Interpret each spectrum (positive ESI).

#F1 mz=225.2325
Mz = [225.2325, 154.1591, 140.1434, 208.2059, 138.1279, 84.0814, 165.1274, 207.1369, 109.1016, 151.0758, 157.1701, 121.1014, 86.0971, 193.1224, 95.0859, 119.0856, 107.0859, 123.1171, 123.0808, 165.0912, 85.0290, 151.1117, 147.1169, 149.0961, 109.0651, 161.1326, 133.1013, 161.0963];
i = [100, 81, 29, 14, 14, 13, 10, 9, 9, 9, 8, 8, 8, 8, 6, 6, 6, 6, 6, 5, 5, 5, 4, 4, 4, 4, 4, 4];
label = ["C14H29N2+ precursor", "C10H20N+ loss of C4H9N", "C9H18N+ loss of C5H11N", "C14H26N+ loss of NH3", "C9H16N+ loss of C5H13N", "C5H10N+", "", "", "C8H13+", "", "C9H21N2+ loss of C5H8", "", "C5H12N+", "", "C7H11+", "C9H11+", "C8H11+", "C9H15+", "", "", "", "", "", "", "", "", "", ""]
Annotation: Ion C14H29N2+, likely [M+H]+ of C14H28N2; structure open. This scan alone may not settle the call. RT = 521 s

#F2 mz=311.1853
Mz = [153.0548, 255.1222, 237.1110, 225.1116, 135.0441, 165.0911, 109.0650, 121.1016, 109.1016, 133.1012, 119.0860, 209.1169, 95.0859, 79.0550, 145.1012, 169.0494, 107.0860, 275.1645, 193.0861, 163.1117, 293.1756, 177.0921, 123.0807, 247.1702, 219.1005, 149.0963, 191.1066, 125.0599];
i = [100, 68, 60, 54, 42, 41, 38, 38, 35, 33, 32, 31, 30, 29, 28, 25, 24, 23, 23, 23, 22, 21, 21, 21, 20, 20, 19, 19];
label = ["C8H9O3+", "", "", "", "C8H7O2+", "C10H13O2+", "C7H9O+", "", "C8H13+", "", "C9H11+", "", "C7H11+", "C6H7+", "", "C8H9O4+", "C8H11+", "C17H23O3+ loss of 2 H2O", "C11H13O3+", "C11H15O+", "C17H25O4+ loss of H2O", "C11H13O2+", "C8H11O+", "C16H23O2+ loss of CH2O2 + H2O", "", "C10H13O+", "C12H15O2+", "C7H9O2+"]
Annotation: Ion C17H27O5+, likely [M+H]+ of C17H26O5; structure open. RT = 520 s

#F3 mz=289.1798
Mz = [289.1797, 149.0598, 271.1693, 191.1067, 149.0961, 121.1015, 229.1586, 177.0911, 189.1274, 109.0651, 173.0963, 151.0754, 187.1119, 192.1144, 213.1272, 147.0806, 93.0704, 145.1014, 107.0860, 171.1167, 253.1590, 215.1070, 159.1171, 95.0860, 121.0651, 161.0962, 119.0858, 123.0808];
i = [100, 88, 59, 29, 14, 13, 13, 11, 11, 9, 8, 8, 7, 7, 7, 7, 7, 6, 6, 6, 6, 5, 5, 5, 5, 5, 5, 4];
label = ["C18H25O3+ precursor", "C9H9O2+", "", "C12H15O2+ loss of C6H10O", "C10H13O+", "", "C16H21O+ loss of C2H4O2", "C11H13O2+", "C13H17O+", "C7H9O+", "C12H13O+", "C9H11O2+", "C13H15O+", "", "", "C10H11O+", "C7H9+", "", "C8H11+", "C13H15+", "C18H21O+ loss of 2 H2O", "C14H15O2+ loss of C4H10O", "C12H15+", "C7H11+", "C8H9O+", "C11H13O+", "C9H11+", "C8H11O+"]
Annotation: Ion C18H25O3+, likely [M+H]+ of C18H24O3; structure open. RT = 542 s

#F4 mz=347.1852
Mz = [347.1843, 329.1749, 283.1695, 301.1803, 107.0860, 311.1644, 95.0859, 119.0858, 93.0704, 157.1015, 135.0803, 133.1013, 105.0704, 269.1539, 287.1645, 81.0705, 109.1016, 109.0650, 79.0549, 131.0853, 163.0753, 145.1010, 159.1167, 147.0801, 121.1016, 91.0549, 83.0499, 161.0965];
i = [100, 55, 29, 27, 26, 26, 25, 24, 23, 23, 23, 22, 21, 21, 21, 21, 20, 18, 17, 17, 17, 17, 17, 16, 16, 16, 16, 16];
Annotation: Precursor loses H2O to 329.1749, 2 H2O to 311.1644, CH2O2 to 301.1803, CH2O2 + H2O to 283.1695. Low-mass fragments fit 157.1015 C12H13+, 119.0858 C9H11+, 109.1016 C8H13+, 109.0650 C7H9O+, 107.0860 C8H11+, 105.0704 C8H9+, 95.0859 C7H11+, 93.0704 C7H9+, 91.0549 C7H7+, 83.0499 C5H7O+, 81.0705 C6H9+, 79.0549 C6H7+. RT = 513 s

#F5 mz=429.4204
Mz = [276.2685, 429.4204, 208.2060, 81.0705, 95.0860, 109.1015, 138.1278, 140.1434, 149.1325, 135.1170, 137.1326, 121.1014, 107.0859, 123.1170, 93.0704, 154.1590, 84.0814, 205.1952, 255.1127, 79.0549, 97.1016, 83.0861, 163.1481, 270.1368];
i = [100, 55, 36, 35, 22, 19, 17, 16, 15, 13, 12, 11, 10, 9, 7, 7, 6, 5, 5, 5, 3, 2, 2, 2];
label = ["", "C29H53N2+ precursor", "C14H26N+", "C6H9+", "C7H11+", "C8H13+", "C9H16N+", "C9H18N+", "C11H17+", "C10H15+", "C10H17+", "", "C8H11+", "C9H15+", "C7H9+", "C10H20N+", "C5H10N+", "C15H25+", "", "C6H7+", "", "", "", ""]
Annotation: The ion is C29H53N2+. RT = 520 s

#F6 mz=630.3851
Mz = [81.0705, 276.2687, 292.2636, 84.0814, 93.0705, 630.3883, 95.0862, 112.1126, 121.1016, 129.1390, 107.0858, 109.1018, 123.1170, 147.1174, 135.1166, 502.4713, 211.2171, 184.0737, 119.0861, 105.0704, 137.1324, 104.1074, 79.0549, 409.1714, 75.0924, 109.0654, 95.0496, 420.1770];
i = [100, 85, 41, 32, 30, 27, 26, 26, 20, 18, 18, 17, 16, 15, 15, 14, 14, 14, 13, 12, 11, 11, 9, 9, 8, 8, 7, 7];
label = ["C6H9+", "C19H34N+", "C19H34NO+", "C5H10N+", "C7H9+", "C32H56NO11+ precursor", "C7H11+", "C7H14N+", "", "", "C8H11+", "C8H13+", "C9H15+", "C11H15+", "C10H15+", "", "", "C9H12O4+•", "C9H11+", "C8H9+", "C10H17+", "C5H14NO+", "C6H7+", "C17H29O11+", "", "C7H9O+", "C6H7O+", ""]
Annotation: Best ion formula, uncertain: C32H56NO11+. This ion alone may not settle the call. RT = 510 s

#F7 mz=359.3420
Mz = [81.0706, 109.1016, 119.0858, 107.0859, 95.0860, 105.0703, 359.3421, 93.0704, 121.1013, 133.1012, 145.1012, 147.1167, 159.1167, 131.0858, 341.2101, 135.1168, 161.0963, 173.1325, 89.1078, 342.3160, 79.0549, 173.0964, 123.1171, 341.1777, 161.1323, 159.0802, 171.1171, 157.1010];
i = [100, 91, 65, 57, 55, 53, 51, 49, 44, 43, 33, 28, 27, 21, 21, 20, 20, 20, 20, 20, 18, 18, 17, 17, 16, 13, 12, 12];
label = ["C6H9+", "C8H13+", "C9H11+", "C8H11+", "C7H11+", "C8H9+", "C24H43N2+ precursor", "C7H9+", "", "", "", "C11H15+", "C12H15+", "C10H11+", "", "C10H15+", "", "C13H17+", "C4H13N2+", "C24H40N+ loss of NH3", "C6H7+", "", "C9H15+", "", "C12H17+", "", "C13H15+", "C12H13+"]
Annotation: Ion C24H43N2+, likely [M+H]+ of C24H42N2; structure open. RT = 531 s

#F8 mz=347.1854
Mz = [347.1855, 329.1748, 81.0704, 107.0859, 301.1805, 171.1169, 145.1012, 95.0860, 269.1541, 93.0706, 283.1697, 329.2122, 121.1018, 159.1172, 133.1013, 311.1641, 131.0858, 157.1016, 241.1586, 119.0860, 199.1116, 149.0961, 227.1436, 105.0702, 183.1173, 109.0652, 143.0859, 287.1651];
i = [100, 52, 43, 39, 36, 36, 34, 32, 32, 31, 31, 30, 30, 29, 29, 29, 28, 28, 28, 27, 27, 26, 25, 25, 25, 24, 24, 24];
label = ["C20H27O5+ precursor", "", "C6H9+", "C8H11+", "C19H25O3+ loss of CH2O2", "C13H15+", "", "C7H11+", "C18H21O2+ loss of C2H6O3", "C7H9+", "C19H23O2+ loss of CH2O2 + H2O", "", "", "C12H15+", "", "", "C10H11+", "C12H13+", "C17H21O+", "C9H11+", "C14H15O+", "C10H13O+", "C16H19O+", "C8H9+", "C14H15+", "C7H9O+", "C11H11+", "C18H23O3+ loss of C2H4O2"]
Annotation: The ion is C20H27O5+. RT = 541 s

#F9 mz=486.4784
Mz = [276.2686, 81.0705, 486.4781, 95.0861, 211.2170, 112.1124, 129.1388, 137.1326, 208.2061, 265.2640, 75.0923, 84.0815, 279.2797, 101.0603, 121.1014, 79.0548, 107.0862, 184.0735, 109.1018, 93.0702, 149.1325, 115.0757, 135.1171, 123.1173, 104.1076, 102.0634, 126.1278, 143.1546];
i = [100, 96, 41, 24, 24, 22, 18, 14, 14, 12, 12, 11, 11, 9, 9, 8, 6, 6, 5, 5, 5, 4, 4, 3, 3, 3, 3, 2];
label = ["", "C6H9+", "C32H60N3+ precursor", "C7H11+", "C13H27N2+", "C7H14N+", "C7H17N2+", "C10H17+", "C14H26N+", "C17H33N2+", "C3H11N2+", "C5H10N+", "C18H35N2+", "", "", "C6H7+", "C8H11+", "", "C8H13+", "C7H9+", "C11H17+", "", "", "", "", "", "", ""]
Annotation: Ion C32H60N3+, likely [M+H]+ of C32H59N3; structure open. RT = 527 s.
Possible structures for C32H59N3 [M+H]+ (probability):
0.07 CC(C)=CCCC(C)=CCCC(C)=CCNCCCCNCCCNCC=C(C)CCC=C(C)C (in silico)
0.03 CC(C)=CCCC(C)=CCCC(C)=CCNCCCCN(CC=C(C)CCC=C(C)C)CCCN (in silico)
0.90 other

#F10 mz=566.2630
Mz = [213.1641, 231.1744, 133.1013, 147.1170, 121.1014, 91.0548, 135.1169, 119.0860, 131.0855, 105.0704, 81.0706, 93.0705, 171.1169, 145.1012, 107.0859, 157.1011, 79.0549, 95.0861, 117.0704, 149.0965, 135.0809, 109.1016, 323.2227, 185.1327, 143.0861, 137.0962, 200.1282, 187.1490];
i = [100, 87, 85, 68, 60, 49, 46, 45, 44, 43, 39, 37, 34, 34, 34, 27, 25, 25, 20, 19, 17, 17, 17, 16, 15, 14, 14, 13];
label = ["C16H21+", "C16H23O+", "", "C11H15+", "", "C7H7+", "C10H15+", "C9H11+", "C10H11+", "C8H9+", "C6H9+", "C7H9+", "C13H15+", "", "C8H11+", "C12H13+", "C6H7+", "C7H11+", "C9H9+", "C10H13O+", "C9H11O+", "C8H13+", "C19H31O4+", "C14H17+", "C11H11+", "C9H13O+", "C10H18NO3+", "C14H19+"]
Annotation: Tentatively the lipid SQMG 16:4 (C25H40O11S, [M+NH4]+). RT = 507 s

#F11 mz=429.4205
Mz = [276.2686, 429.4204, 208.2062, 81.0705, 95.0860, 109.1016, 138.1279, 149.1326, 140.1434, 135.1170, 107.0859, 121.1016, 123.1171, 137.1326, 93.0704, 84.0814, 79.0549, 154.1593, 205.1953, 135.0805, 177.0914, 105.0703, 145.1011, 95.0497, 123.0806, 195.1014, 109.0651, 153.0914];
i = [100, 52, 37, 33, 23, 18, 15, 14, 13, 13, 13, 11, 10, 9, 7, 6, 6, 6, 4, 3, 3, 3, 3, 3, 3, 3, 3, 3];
label = ["C19H34N+", "C29H53N2+ precursor", "C14H26N+", "C6H9+", "C7H11+", "C8H13+", "C9H16N+", "C11H17+", "C9H18N+", "C10H15+", "C8H11+", "", "C9H15+", "C10H17+", "C7H9+", "C5H10N+", "C6H7+", "C10H20N+", "", "", "", "", "", "", "", "", "", ""]
Annotation: Tentatively CC(C)=CCNCCCCN(CC=C(C)C)CC1C(C)=CCC2C(C)(C)CCCC12C or a related isomer (C29H52N2, [M+H]+). RT = 526 s.
Possible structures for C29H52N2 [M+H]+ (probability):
0.19 CC(C)=CCNCCCCN(CC=C(C)C)CC1C(C)=CCC2C(C)(C)CCCC12C
0.10 CC(C)=CCCC(C)=CCCC(C)=CCNCCCCNCC=C(C)CCC=C(C)C (in silico)
0.71 other

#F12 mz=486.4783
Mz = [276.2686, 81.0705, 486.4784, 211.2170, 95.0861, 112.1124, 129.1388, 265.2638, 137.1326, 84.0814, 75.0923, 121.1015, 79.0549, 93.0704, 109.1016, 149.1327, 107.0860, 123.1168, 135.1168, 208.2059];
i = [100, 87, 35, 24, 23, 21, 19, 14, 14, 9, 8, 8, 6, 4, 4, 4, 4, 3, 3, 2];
label = ["", "C6H9+", "C32H60N3+ precursor", "C13H27N2+", "C7H11+", "C7H14N+", "C7H17N2+", "", "C10H17+", "C5H10N+", "C3H11N2+", "", "C6H7+", "C7H9+", "C8H13+", "C11H17+", "", "", "", ""]
Annotation: Ion C32H60N3+, likely [M+H]+ of C32H59N3; structure open. RT = 545 s.
Possible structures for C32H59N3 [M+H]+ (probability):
0.07 CC(C)=CCCC(C)=CCCC(C)=CCNCCCCNCCCNCC=C(C)CCC=C(C)C (in silico)
0.03 CC(C)=CCCC(C)=CCCC(C)=CCNCCCCN(CC=C(C)CCC=C(C)C)CCCN (in silico)
0.90 other

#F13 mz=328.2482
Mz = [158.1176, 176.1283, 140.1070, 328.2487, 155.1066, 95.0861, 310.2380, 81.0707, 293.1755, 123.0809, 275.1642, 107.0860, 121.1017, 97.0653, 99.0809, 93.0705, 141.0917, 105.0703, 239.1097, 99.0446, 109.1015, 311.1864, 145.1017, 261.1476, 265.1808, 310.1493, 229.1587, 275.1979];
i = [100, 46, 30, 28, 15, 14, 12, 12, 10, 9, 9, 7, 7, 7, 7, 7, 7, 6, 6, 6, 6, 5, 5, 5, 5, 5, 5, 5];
label = ["C8H16NO2+", "C8H18NO3+", "C8H14NO+", "C18H34NO4+ precursor", "C9H15O2+", "C7H11+", "C18H32NO3+ loss of H2O", "C6H9+", "", "C8H11O+", "", "C8H11+", "", "C6H9O+", "C6H11O+", "C7H9+", "C8H13O2+", "C8H9+", "", "C5H7O2+", "C8H13+", "", "", "", "C16H25O3+ loss of C2H9NO", "", "C16H21O+ loss of C2H13NO3", ""]
Annotation: [M+H]+ of C18H33NO4; probably CC(C)CC1NC(=O)CCCCCCCC(C)OC(=O)CC1O or a near isomer. RT = 538 s

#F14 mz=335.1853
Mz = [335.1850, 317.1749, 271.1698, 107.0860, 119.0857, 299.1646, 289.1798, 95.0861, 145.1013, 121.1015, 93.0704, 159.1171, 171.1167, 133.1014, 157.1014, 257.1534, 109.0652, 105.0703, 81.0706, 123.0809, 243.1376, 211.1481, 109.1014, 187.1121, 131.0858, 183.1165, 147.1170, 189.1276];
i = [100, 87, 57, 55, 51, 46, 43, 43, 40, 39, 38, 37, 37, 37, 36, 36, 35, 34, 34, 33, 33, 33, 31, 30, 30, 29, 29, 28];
label = ["C19H27O5+ precursor", "", "C18H23O2+ loss of CH2O2 + H2O", "C8H11+", "C9H11+", "C19H23O3+ loss of 2 H2O", "", "C7H11+", "", "", "C7H9+", "C12H15+", "C13H15+", "", "C12H13+", "", "C7H9O+", "C8H9+", "C6H9+", "C8H11O+", "", "C16H19+", "C8H13+", "C13H15O+", "C10H11+", "", "C11H15+", "C13H17O+"]
Annotation: The ion is C19H27O5+. RT = 508 s

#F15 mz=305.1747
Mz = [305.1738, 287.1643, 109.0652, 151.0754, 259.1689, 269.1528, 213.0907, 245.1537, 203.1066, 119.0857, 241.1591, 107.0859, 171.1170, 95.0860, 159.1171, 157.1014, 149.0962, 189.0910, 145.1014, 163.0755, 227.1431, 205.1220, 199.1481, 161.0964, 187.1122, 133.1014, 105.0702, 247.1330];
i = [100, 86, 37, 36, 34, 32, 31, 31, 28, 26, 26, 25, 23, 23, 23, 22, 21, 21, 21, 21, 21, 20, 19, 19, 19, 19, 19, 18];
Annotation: Precursor loses H2O to 287.1643, CH2O2 to 259.1689, C2H4O2 to 245.1537, CH2O2 + H2O to 241.1591. Low-mass fragments fit 171.1170 C13H15+, 161.0964 C11H13O+, 159.1171 C12H15+, 157.1014 C12H13+, 119.0857 C9H11+, 109.0652 C7H9O+, 107.0859 C8H11+, 105.0702 C8H9+, 95.0860 C7H11+. RT = 505 s

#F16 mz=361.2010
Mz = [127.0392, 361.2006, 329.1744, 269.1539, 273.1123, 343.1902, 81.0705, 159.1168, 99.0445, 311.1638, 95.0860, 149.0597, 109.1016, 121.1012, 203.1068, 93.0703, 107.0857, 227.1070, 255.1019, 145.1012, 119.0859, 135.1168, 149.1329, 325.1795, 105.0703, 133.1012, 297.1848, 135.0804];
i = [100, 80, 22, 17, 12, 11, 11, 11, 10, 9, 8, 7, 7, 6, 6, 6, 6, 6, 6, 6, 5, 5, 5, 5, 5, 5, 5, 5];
label = ["C6H7O3+", "C21H29O5+ precursor", "", "C18H21O2+ loss of C3H8O3", "C16H17O4+ loss of C5H12O", "", "C6H9+", "C12H15+", "C5H7O2+", "", "C7H11+", "C9H9O2+", "C8H13+", "", "C13H15O2+", "C7H9+", "C8H11+", "C15H15O2+", "", "", "C9H11+", "C10H15+", "C11H17+", "", "C8H9+", "", "", "C9H11O+"]
Annotation: Ion C21H29O5+, likely [M+H]+ of C21H28O5; structure open. RT = 510 s

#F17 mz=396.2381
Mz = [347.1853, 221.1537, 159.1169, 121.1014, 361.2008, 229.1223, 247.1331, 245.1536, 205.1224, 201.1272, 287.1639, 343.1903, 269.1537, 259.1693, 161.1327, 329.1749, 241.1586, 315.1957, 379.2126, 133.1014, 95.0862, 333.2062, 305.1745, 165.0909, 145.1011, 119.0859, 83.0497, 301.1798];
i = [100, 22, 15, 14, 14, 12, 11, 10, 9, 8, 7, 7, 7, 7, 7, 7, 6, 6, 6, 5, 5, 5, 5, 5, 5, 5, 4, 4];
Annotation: Ion C21H34NO6+, likely [M+NH4]+ of C21H30O6; structure open. RT = 516 s

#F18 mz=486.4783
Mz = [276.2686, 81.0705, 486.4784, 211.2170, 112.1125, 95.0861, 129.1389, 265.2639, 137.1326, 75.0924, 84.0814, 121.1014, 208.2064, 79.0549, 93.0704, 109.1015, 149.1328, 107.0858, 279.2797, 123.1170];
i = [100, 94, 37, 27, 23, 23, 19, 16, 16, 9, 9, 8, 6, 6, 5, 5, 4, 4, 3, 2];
label = ["C19H34N+", "C6H9+", "C32H60N3+ precursor", "C13H27N2+", "C7H14N+", "C7H11+", "C7H17N2+", "C17H33N2+", "C10H17+", "C3H11N2+", "C5H10N+", "", "C14H26N+", "C6H7+", "C7H9+", "C8H13+", "C11H17+", "C8H11+", "", ""]
Annotation: Ion C32H60N3+, likely [M+H]+ of C32H59N3; structure open. RT = 539 s.
Possible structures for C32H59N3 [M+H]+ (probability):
0.07 CC(C)=CCCC(C)=CCCC(C)=CCNCCCCNCCCNCC=C(C)CCC=C(C)C (in silico)
0.03 CC(C)=CCCC(C)=CCCC(C)=CCNCCCCN(CC=C(C)CCC=C(C)C)CCCN (in silico)
0.90 other

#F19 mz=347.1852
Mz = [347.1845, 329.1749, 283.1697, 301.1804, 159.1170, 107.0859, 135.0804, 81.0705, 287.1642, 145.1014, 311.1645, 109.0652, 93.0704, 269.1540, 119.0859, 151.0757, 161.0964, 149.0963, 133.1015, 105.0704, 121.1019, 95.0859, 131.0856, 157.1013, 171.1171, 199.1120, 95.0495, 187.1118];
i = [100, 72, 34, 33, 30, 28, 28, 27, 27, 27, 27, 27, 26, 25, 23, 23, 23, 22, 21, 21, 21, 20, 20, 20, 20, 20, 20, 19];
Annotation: Precursor loses H2O to 329.1749, CH2O2 to 301.1804, C2H4O2 to 287.1642, CH2O2 + H2O to 283.1697. Low-mass fragments fit 171.1171 C13H15+, 161.0964 C11H13O+, 159.1170 C12H15+, 157.1013 C12H13+, 149.0963 C10H13O+, 131.0856 C10H11+, 119.0859 C9H11+, 109.0652 C7H9O+, 107.0859 C8H11+, 105.0704 C8H9+, 95.0859 C7H11+, 95.0495 C6H7O+, 93.0704 C7H9+, 81.0705 C6H9+. RT = 519 s

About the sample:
Source given for the study: environmental samples
Mass spectrometer: Q Exactive
Preparation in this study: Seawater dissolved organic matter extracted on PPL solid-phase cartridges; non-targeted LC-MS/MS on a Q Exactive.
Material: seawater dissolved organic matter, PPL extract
Extract: PPL solid-phase extraction
Setting: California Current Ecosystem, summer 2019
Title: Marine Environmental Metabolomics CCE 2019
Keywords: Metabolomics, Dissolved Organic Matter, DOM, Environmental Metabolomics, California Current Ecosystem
